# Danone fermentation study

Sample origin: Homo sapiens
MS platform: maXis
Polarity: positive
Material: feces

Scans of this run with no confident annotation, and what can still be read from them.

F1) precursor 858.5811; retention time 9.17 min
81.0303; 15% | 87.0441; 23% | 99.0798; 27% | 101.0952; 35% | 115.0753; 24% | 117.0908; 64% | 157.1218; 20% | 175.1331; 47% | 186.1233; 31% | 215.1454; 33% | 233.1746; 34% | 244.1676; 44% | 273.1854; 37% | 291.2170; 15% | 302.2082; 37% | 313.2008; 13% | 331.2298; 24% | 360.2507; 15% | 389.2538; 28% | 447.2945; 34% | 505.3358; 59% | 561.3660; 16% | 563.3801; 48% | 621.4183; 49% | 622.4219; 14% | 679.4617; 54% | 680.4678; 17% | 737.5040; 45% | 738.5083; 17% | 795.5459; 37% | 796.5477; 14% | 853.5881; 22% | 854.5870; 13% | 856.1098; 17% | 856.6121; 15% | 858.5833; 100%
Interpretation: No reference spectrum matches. No confident formula. By mass alone: 157.1218 C9H17O2+, 117.0908 C6H13O2+, 115.0753 C6H11O2+, 87.0441 C4H7O2+.

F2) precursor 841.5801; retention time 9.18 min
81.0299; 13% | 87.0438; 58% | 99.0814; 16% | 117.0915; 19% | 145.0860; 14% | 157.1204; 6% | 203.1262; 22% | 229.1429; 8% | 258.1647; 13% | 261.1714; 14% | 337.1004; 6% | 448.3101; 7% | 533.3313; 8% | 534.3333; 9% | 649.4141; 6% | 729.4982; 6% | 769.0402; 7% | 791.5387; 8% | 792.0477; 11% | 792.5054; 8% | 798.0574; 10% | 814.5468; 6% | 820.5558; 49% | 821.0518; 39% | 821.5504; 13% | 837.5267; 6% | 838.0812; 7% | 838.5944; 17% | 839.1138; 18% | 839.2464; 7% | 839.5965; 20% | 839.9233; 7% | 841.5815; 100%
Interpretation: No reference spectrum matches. No confident formula. By mass alone: 145.0860 C7H13O3+, 87.0438 C4H7O2+.

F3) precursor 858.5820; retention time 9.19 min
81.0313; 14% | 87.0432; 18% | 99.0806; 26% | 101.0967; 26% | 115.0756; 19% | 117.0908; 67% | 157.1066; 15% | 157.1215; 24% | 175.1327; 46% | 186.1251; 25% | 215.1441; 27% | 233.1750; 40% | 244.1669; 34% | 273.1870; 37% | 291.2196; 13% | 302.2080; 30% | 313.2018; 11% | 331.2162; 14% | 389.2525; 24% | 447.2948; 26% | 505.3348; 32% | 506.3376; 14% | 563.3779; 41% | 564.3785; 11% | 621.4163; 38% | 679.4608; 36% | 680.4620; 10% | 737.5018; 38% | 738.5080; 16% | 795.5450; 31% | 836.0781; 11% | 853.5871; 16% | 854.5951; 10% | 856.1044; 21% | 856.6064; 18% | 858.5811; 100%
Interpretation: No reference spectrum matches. No confident formula. By mass alone: 117.0908 C6H13O2+, 115.0756 C6H11O2+, 99.0806 C6H11O+.

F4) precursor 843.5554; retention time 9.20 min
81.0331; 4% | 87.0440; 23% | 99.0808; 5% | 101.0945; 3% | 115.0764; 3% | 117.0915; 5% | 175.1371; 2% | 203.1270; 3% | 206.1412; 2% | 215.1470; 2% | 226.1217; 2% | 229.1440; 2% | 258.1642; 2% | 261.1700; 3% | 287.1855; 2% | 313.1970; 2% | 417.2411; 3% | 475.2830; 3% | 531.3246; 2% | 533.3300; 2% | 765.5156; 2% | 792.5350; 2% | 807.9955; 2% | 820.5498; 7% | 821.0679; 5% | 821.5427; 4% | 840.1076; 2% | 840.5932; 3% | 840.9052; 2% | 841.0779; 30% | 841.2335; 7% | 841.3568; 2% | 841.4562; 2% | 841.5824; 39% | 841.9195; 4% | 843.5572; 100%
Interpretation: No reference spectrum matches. No confident formula. By mass alone: 117.0915 C6H13O2+, 99.0808 C6H11O+, 87.0440 C4H7O2+, 81.0331 C5H5O+.

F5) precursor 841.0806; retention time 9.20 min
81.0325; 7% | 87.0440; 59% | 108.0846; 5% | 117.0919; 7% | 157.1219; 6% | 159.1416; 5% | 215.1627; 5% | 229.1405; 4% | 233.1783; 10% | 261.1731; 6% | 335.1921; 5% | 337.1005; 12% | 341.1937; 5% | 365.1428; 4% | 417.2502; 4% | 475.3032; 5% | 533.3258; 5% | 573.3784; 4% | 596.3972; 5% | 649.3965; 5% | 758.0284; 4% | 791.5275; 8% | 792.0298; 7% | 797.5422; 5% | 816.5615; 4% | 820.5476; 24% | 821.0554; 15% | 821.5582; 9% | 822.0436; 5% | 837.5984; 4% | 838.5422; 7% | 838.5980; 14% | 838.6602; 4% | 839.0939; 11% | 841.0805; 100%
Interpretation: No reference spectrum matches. No confident formula. By mass alone: 157.1219 C9H17O2+, 87.0440 C4H7O2+.

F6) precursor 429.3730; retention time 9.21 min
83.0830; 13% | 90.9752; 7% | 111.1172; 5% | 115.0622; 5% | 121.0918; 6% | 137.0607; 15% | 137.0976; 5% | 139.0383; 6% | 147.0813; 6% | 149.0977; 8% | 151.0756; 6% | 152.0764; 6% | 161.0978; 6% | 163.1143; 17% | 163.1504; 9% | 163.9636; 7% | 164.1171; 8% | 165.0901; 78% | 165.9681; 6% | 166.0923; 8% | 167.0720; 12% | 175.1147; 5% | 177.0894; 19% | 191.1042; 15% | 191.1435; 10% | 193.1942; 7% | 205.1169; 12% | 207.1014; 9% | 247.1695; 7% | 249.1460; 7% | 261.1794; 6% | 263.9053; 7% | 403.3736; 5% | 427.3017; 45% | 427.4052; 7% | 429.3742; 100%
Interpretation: The ion is C29H49O2+.

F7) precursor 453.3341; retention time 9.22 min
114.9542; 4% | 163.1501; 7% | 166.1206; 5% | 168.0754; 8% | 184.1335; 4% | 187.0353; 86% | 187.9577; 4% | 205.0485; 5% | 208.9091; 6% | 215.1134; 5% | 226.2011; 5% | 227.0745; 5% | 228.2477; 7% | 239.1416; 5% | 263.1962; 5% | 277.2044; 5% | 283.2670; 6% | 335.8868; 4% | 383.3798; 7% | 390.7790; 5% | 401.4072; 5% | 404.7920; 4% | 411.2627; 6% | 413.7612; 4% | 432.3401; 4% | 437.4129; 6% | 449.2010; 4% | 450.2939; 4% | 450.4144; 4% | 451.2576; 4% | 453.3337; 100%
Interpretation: Best ion formula, uncertain: C30H45O3+. This scan alone may not settle the call.

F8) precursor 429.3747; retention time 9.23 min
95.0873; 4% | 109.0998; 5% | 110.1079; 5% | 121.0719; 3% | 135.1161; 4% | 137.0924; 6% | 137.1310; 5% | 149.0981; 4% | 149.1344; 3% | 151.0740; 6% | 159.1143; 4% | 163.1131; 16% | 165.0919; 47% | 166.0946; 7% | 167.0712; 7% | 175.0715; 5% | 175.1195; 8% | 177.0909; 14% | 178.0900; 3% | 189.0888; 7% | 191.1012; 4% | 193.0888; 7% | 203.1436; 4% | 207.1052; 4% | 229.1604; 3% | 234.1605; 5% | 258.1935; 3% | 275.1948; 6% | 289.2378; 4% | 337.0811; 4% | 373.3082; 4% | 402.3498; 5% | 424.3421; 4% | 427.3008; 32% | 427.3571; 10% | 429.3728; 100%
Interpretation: The ion is C29H49O2+. This scan alone may not settle the call.

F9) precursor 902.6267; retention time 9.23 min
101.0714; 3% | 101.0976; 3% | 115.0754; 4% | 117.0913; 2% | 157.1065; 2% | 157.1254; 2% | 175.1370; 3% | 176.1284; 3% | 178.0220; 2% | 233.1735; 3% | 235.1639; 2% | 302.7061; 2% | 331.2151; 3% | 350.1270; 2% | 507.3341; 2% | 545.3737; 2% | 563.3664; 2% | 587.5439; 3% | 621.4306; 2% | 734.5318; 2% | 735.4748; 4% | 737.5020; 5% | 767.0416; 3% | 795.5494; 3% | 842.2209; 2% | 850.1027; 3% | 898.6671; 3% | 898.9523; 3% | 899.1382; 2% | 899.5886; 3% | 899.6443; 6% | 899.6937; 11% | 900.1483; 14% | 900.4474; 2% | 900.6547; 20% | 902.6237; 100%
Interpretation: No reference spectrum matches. No confident formula. By mass alone: 117.0913 C6H13O2+, 115.0754 C6H11O2+, 101.0714 C4H9N2O+.

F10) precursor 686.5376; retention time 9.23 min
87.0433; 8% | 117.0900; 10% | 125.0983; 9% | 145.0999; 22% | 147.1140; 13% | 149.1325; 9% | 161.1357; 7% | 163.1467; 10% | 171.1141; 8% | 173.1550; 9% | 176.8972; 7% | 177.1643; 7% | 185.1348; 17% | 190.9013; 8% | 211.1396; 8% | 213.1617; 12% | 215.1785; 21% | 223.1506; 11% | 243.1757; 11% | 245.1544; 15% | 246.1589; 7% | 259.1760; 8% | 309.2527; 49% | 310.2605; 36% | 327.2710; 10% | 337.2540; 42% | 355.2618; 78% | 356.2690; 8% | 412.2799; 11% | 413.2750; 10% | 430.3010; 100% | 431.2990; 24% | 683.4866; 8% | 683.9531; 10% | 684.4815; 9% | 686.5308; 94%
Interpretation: The ion is C42H72NO6+. This scan alone may not settle the call.

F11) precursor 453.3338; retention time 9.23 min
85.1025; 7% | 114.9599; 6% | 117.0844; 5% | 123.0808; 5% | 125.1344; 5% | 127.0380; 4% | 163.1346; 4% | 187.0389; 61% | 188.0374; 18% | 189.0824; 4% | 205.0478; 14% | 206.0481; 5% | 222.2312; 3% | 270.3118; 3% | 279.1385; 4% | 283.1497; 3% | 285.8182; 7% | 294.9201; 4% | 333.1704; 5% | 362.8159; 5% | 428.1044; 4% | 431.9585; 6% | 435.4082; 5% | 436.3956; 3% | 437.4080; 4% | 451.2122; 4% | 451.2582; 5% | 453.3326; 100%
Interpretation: Best ion formula, uncertain: C28H46NaO3+. Another ion of the same compound would help confirm this.

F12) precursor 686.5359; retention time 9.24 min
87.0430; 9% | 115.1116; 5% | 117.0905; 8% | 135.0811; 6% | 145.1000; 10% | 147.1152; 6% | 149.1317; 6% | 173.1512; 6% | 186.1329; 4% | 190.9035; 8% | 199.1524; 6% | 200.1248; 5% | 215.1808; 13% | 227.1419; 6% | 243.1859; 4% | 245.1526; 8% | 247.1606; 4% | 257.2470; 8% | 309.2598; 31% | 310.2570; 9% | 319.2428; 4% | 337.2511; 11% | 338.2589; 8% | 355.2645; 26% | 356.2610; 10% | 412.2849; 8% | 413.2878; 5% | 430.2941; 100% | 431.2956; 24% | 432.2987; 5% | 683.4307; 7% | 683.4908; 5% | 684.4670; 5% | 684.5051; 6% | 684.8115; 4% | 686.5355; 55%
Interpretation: Likely formula C42H71NO6 ([M+H]+, ion C42H72NO6+).

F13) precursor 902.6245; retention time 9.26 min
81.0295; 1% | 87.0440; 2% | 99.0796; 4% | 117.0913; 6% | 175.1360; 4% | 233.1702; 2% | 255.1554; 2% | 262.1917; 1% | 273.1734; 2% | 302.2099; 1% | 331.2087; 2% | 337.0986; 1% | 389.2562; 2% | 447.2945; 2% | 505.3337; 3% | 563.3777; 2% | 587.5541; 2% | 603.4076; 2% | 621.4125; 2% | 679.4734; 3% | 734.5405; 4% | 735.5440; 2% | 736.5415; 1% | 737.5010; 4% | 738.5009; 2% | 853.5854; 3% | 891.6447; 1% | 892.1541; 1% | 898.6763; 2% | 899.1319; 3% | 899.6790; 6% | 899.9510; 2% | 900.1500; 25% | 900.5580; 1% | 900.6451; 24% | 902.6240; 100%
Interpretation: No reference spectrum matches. No confident formula. By mass alone: 117.0913 C6H13O2+, 87.0440 C4H7O2+.

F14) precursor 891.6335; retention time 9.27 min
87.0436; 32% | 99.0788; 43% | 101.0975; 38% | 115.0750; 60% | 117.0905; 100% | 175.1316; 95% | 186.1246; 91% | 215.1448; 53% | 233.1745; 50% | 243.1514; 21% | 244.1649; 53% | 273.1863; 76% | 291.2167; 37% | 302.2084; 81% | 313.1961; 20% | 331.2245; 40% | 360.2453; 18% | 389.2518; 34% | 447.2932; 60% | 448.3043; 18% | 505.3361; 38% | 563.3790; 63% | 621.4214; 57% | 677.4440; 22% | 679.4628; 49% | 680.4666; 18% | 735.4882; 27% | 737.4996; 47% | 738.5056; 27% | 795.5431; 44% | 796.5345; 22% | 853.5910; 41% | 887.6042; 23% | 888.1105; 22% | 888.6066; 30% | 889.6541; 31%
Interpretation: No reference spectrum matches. No confident formula. By mass alone: 117.0905 C6H13O2+, 115.0750 C6H11O2+, 87.0436 C4H7O2+.

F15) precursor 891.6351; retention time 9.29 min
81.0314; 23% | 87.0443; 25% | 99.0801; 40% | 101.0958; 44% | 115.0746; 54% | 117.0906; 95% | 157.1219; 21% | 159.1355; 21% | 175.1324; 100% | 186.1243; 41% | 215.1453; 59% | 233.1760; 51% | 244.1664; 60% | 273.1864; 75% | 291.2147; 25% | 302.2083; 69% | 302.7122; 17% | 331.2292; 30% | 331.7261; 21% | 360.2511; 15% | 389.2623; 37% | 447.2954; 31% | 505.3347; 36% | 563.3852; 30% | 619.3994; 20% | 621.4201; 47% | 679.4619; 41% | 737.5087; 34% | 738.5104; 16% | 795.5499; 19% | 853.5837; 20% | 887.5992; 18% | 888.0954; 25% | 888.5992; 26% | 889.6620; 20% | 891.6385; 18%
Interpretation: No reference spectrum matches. No confident formula. By mass alone: 157.1219 C9H17O2+, 117.0906 C6H13O2+, 101.0958 C6H13O+, 99.0801 C6H11O+, 87.0443 C4H7O2+.
